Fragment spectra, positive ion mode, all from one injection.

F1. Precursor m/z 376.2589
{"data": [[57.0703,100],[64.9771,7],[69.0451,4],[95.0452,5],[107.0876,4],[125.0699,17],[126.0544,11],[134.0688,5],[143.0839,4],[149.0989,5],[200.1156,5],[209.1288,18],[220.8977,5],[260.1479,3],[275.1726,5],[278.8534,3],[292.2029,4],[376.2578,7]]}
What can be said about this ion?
Tentatively CC(C)(C)C(=O)Nc1cc(NC(=O)C(C)(C)C)cc(NC(=O)C(C)(C)C)c1 (C21H33N3O3, [M+H]+). This scan alone may not settle the call. Retention time: 424 s.
Ranked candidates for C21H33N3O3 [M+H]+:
  0.52 CC(C)(C)C(=O)Nc1cc(NC(=O)C(C)(C)C)cc(NC(=O)C(C)(C)C)c1
  0.48 not listed
Fragment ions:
  57.0703: C4H9+
  126.0544: C6H8NO2+
  209.1288: C11H17N2O2+
  376.2578: C21H34N3O3+ precursor

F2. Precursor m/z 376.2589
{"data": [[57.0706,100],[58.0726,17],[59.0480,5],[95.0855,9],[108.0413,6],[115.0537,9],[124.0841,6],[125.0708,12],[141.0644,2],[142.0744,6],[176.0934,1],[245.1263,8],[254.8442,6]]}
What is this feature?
Best ion formula, uncertain: C21H34N3O3+. Retention time: 424 s.
Fragment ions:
  57.0706: C4H9+
  95.0855: C7H11+
  115.0537: C9H7+
  125.0708: C6H9N2O+

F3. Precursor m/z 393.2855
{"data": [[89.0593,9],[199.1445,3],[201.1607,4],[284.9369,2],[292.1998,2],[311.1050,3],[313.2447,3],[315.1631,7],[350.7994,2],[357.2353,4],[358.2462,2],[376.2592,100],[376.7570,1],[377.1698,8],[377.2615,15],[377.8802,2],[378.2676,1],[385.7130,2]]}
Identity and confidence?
Best ion formula, uncertain: C21H37N4O3+. This scan alone may not settle the call. Retention time: 425 s.
Fragment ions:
  201.1607: C10H21N2O2+
  376.2592: C21H34N3O3+ (NH3 lost)

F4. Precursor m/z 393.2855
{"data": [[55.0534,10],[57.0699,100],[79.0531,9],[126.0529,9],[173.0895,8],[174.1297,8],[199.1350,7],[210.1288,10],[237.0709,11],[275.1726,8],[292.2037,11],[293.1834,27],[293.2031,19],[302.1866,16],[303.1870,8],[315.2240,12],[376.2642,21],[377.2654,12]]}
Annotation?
Best ion formula, uncertain: C21H37N4O3+. This scan alone may not settle the call. Retention time: 425 s.
Fragment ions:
  55.0534: C4H7+
  57.0699: C4H9+
  210.1288: C15H16N+
  293.2031: C20H25N2+

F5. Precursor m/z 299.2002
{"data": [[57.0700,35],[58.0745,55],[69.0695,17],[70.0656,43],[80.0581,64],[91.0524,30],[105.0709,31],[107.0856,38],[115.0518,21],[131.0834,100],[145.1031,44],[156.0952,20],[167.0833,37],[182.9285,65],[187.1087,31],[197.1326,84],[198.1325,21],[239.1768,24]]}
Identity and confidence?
Small ions: 107.0856 C8H11+, 70.0656 C4H8N+, 69.0695 C5H9+, 57.0700 C4H9+. Retention time: 425 s.

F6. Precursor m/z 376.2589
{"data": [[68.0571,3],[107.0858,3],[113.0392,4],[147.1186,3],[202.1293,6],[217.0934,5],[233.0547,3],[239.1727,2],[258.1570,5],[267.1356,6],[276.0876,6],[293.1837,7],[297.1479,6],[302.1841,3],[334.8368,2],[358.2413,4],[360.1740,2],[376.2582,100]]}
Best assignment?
Best ion formula, uncertain: C21H34N3O3+. This scan alone may not settle the call. Retention time: 426 s.

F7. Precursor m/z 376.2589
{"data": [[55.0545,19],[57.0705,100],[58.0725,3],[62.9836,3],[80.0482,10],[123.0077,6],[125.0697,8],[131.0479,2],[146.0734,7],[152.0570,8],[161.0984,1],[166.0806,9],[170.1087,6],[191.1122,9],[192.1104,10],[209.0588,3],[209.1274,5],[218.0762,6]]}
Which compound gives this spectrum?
Likely formula C21H33N3O3 ([M+H]+, ion C21H34N3O3+). This scan alone may not settle the call. Retention time: 426 s.
Ranked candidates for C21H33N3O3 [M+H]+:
  0.19 CC(C)(C)C(=O)Nc1cc(NC(=O)C(C)(C)C)cc(NC(=O)C(C)(C)C)c1
  0.81 not listed
Fragment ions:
  55.0545: C4H7+
  57.0705: C4H9+

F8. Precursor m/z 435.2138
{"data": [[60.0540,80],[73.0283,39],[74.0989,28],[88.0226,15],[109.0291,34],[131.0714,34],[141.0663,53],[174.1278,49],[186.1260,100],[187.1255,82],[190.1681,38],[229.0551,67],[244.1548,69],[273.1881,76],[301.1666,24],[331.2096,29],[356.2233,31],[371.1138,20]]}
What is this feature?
Small ions: 174.1278 C12H16N+, 141.0663 C6H9N2O2+, 109.0291 C6H5O2+, 73.0283 C3H5O2+. Retention time: 427 s.

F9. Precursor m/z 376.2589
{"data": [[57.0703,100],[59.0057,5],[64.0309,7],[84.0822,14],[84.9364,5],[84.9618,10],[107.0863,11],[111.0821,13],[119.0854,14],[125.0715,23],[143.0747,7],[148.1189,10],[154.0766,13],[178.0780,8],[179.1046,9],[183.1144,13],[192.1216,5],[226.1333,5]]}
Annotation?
Best ion formula, uncertain: C21H34N3O3+. Retention time: 428 s.
Fragment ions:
  57.0703: C4H9+
  107.0863: C8H11+
  119.0854: C9H11+
  125.0715: C6H9N2O+

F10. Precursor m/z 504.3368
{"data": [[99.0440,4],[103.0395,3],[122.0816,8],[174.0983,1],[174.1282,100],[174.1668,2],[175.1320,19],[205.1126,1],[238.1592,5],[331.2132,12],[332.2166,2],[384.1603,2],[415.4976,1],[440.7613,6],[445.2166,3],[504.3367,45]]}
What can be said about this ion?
Small ions: 174.1282 C12H16N+, 122.0816 C4H12NO3+. Retention time: 428 s.

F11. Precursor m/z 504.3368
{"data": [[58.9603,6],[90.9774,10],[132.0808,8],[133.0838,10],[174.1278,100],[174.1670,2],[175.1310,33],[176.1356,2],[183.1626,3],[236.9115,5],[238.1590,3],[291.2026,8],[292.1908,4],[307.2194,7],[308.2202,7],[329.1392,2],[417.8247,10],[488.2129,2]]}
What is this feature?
Small ions: 174.1278 C12H16N+, 132.0808 C9H10N+. Retention time: 428 s.

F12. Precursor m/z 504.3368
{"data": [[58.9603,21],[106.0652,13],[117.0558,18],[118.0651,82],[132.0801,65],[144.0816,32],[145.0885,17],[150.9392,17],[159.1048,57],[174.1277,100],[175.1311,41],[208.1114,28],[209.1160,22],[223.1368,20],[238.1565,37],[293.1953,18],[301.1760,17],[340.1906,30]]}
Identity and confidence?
Small ions: 174.1277 C12H16N+, 144.0816 C10H10N+, 118.0651 C8H8N+, 106.0652 C7H8N+. Retention time: 428 s.

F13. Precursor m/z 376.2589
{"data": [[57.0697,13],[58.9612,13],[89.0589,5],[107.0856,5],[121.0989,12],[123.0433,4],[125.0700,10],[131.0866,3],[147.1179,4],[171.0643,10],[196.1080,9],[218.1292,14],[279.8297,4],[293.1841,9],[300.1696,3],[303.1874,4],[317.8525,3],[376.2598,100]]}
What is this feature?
Likely formula C21H33N3O3 ([M+H]+, ion C21H34N3O3+). This scan alone may not settle the call. Retention time: 430 s.
Ranked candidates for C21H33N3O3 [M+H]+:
  0.19 CC(C)(C)C(=O)Nc1cc(NC(=O)C(C)(C)C)cc(NC(=O)C(C)(C)C)c1
  0.81 not listed
Fragment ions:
  57.0697: C4H9+
  107.0856: C8H11+
  123.0433: C5H5N3O+•
  131.0866: C10H11+
  147.1179: C11H15+
  171.0643: C6H9N3O3+•
  196.1080: C9H14N3O2+
  218.1292: C12H16N3O+
  376.2598: C21H34N3O3+ precursor

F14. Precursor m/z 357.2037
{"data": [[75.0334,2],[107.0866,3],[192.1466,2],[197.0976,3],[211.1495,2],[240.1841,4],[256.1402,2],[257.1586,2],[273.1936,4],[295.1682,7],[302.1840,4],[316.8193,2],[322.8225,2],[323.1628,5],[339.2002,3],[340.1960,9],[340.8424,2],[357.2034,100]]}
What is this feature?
Best ion formula, uncertain: C20H30NaO4+. This scan alone may not settle the call. Retention time: 432 s.

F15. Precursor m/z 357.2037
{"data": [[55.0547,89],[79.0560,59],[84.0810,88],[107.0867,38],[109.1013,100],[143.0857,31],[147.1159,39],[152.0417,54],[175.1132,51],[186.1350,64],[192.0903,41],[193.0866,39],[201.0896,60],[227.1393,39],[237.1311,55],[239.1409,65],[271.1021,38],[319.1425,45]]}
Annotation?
Small ions: 143.0857 C11H11+, 109.1013 C8H13+, 84.0810 C5H10N+, 55.0547 C4H7+. Retention time: 432 s.

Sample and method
Organism: Tolypocladium inflatum
Acquired on: 6545 Q-TOF LC/MS
Preparation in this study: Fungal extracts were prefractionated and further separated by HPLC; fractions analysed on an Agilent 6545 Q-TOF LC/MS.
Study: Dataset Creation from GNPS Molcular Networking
